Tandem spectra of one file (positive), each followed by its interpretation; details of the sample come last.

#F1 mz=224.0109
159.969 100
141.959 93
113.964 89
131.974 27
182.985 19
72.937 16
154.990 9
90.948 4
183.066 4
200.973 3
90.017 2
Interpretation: Likely inorganic or metal-containing ion. Observed at 9.8 min.

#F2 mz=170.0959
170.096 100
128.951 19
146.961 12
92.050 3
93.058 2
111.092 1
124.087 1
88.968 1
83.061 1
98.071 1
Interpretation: Ion formula C12H12N+; adduct and structure open. Observed at 10.5 min.

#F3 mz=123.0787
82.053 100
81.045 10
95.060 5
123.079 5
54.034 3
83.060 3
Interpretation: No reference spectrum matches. No formula scored well. Fragments with one fitting formula: 95.060 C5H7N2+, 81.045 C4H5N2+. Observed at 11.2 min.

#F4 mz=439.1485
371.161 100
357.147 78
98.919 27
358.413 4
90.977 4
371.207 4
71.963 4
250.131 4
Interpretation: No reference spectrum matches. Formula candidates: C26H24NaO5+ 0.15. Observed at 11.9 min.

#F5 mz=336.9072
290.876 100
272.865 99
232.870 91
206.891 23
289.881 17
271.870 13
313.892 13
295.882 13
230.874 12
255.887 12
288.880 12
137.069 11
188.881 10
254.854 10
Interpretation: Likely inorganic or metal-containing ion. Observed at 12.0 min.

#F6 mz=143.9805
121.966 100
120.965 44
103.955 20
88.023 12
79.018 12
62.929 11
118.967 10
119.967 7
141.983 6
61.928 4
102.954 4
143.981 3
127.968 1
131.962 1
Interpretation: Likely inorganic or metal-containing ion. Observed at 12.0 min.

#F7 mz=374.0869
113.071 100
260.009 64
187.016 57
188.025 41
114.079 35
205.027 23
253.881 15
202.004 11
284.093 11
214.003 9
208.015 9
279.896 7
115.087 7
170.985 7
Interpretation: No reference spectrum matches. No formula scored well. Fragments with one fitting formula: 115.087 C5H11N2O+, 113.071 C5H9N2O+. Observed at 12.4 min.

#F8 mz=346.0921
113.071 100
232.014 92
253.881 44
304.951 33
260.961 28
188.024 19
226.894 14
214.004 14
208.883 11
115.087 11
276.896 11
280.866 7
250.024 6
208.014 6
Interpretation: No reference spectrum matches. No formula scored well. Fragments with one fitting formula: 115.087 C5H11N2O+, 113.071 C5H9N2O+. Observed at 12.8 min.

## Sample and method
Sample origin: Felis margarita
Instrument: Q Exactive
Sample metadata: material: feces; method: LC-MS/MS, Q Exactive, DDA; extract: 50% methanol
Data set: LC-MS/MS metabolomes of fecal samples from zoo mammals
